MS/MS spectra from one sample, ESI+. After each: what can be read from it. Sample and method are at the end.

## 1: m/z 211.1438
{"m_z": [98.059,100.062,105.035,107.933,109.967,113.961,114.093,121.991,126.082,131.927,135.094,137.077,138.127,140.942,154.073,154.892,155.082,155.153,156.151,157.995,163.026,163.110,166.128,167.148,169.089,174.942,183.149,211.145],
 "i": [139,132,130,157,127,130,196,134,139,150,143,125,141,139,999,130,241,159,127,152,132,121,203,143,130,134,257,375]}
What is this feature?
Tentatively Cyclo(proline-leucine), CC(C)CC1NC(=O)C2CCCN2C1=O or a related isomer (C11H18N2O2, [M+H]+). Some main peaks are unassigned, so the spectrum may be mixed. RT 0.6 min.

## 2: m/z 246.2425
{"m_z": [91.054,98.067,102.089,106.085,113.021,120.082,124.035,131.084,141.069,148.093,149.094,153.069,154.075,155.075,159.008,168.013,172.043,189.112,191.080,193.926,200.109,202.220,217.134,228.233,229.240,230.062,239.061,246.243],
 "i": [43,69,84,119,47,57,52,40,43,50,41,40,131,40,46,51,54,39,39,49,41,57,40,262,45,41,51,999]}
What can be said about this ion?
Best ion formula, uncertain: C14H32NO2+. RT 1.8 min.

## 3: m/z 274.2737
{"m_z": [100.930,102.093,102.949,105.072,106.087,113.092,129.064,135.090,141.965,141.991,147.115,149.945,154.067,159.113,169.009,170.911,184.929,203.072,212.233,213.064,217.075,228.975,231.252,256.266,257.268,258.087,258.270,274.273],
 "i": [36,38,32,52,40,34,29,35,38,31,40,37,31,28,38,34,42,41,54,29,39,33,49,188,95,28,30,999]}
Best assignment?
Best ion formula, uncertain: C16H36NO2+. RT 2.0 min.

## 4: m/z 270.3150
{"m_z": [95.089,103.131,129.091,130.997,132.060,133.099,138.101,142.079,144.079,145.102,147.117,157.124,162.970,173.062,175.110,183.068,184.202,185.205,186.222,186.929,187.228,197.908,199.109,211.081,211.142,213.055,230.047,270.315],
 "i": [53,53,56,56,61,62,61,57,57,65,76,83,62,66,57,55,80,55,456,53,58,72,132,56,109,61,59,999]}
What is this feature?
Best ion formula, uncertain: C18H40N+. RT 2.2 min.

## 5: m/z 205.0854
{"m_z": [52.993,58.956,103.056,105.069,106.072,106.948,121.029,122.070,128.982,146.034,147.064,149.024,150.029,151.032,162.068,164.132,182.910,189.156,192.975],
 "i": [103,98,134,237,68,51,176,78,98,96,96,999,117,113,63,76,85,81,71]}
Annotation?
Best ion formula, uncertain: C12H13O3+. RT 2.6 min.
Fragment ions: 103.056 = C8H7+; 105.069 = C8H9+; 121.029 = C7H5O2+; 149.024 = C8H5O3+

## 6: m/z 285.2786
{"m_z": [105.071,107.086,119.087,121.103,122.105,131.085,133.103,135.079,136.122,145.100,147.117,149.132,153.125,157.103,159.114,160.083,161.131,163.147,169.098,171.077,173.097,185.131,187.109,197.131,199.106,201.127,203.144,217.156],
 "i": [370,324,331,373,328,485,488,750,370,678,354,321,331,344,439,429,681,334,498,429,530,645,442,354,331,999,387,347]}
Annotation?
Not annotated. RT 2.8 min.

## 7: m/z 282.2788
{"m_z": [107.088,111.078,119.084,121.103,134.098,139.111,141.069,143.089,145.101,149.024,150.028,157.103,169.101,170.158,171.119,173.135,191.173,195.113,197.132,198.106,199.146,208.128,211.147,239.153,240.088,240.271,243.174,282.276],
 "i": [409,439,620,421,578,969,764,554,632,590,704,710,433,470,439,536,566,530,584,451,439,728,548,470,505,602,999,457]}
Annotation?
Best ion formula, uncertain: C18H36NO+. Some main peaks are unassigned, so the spectrum may be mixed. RT 2.9 min.

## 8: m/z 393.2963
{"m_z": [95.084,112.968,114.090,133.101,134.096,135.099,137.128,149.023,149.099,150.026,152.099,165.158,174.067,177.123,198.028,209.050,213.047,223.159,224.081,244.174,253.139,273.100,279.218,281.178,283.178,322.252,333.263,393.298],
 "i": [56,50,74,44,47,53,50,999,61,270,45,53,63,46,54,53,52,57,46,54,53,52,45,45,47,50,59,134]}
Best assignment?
Best ion formula, uncertain: C22H42NaO4+. This scan alone may not settle the call. RT 3.0 min.

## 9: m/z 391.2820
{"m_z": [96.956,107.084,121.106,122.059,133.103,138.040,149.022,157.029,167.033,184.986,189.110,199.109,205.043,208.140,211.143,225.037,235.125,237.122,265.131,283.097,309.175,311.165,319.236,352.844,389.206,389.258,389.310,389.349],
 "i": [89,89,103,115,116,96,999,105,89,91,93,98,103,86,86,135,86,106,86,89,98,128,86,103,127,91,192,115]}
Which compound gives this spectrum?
Best ion formula, uncertain: C24H39O4+. This scan alone may not settle the call. RT 3.1 min.

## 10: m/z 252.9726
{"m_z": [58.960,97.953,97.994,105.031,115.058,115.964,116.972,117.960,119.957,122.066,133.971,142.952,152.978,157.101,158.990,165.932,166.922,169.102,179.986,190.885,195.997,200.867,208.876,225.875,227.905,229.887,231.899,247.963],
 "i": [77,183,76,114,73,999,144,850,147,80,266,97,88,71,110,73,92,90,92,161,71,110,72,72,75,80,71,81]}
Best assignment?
Likely inorganic or metal-containing ion. This scan alone may not settle the call. RT 3.9 min.

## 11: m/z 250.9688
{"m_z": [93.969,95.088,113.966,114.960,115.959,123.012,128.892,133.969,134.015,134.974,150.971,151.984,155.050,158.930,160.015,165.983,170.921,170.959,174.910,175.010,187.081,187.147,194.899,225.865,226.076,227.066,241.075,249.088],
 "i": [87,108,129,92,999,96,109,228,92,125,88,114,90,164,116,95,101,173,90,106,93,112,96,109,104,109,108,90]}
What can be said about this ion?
Ranked ion formulas (unconfirmed): C7H8ClN2O2S2+ 0.14. RT 4.2 min.

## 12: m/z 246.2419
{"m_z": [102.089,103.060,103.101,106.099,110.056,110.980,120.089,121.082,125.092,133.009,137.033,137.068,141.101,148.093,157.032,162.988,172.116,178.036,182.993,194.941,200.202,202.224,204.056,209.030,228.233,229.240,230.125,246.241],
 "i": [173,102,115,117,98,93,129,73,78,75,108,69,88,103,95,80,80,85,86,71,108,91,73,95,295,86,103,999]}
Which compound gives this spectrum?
Best ion formula, uncertain: C14H32NO2+. RT 5.8 min.

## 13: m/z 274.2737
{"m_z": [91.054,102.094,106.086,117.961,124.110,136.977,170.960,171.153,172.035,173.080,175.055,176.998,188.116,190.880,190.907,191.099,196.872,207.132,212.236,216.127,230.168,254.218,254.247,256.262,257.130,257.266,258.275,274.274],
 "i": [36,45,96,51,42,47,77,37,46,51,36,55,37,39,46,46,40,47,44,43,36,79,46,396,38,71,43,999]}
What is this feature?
Best ion formula, uncertain: C16H36NO2+. RT 6.0 min.

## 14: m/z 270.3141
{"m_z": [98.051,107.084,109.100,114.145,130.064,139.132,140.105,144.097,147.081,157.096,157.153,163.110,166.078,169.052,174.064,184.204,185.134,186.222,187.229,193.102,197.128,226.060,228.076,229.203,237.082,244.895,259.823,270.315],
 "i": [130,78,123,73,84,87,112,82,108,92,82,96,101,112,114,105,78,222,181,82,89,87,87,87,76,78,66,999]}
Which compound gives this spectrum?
Best ion formula, uncertain: C18H40N+. RT 6.2 min.

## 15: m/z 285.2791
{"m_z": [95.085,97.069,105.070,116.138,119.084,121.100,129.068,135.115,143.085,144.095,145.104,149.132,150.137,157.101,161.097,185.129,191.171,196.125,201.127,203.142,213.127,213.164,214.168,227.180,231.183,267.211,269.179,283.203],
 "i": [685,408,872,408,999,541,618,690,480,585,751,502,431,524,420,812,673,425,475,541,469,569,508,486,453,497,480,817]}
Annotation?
Best ion formula, uncertain: C18H37O2+. This scan alone may not settle the call. Some main peaks are unassigned, so the spectrum may be mixed. RT 6.8 min.

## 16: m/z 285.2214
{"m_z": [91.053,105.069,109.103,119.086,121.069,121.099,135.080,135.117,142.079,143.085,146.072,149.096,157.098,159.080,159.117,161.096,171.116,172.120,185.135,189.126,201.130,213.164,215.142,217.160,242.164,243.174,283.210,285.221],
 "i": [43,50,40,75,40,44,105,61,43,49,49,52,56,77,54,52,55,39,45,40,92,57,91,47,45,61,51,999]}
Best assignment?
Best ion formula, uncertain: C20H29O+. RT 6.8 min.
Fragment ions: 91.053 = C7H7+; 105.069 = C8H9+; 109.103 = C8H13+; 119.086 = C9H11+; 135.080 = C9H11O+; 135.117 = C10H15+; 143.085 = C11H11+; 149.096 = C10H13O+; 159.080 = C11H11O+; 159.117 = C12H15+; 161.096 = C11H13O+; 171.116 = C13H15+; 189.126 = C13H17O+; 201.130 = C14H17O+; 213.164 = C16H21+; 215.142 = C15H19O+; 217.160 = C15H21O+; 243.174 = C17H23O+; 285.221 = precursor

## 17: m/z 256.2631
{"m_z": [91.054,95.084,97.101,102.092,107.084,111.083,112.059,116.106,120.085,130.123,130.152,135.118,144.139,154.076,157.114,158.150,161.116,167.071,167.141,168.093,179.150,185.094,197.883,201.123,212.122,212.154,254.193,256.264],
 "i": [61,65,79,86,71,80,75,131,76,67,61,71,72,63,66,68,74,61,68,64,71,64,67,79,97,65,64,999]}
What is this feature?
Best ion formula, uncertain: C16H34NO+. RT 6.9 min.

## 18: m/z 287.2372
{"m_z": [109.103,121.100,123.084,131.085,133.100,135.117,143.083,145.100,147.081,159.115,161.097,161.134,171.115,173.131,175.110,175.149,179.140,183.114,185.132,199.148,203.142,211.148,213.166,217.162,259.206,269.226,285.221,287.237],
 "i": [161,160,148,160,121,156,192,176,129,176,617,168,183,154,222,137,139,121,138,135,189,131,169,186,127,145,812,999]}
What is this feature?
Ion formula C20H31O+; adduct and structure open. RT 6.9 min.
Fragment ions: 109.103 = C8H13+; 121.100 = C9H13+; 131.085 = C10H11+; 133.100 = C10H13+; 135.117 = C10H15+; 145.100 = C11H13+; 147.081 = C10H11O+; 161.097 = C11H13O+; 161.134 = C12H17+; 171.115 = C13H15+; 173.131 = C13H17+; 175.110 = C12H15O+; 175.149 = C13H19+; 185.132 = C14H17+; 199.148 = C15H19+; 203.142 = C14H19O+; 213.166 = C16H21+; 259.206 = C18H27O+; 269.226 = C20H29+; 287.237 = precursor

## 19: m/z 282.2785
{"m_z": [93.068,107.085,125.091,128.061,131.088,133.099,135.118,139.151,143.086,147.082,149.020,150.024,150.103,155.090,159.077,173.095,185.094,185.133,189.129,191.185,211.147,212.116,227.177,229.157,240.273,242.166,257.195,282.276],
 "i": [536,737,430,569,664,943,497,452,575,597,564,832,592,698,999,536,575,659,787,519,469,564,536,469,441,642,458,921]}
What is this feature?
Best ion formula, uncertain: C18H36NO+. This scan alone may not settle the call. Some main peaks are unassigned, so the spectrum may be mixed. RT 6.9 min.

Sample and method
MS platform: maXis
Sample: run type: blank
Title: Cave Bacteria Metabolic Profiling
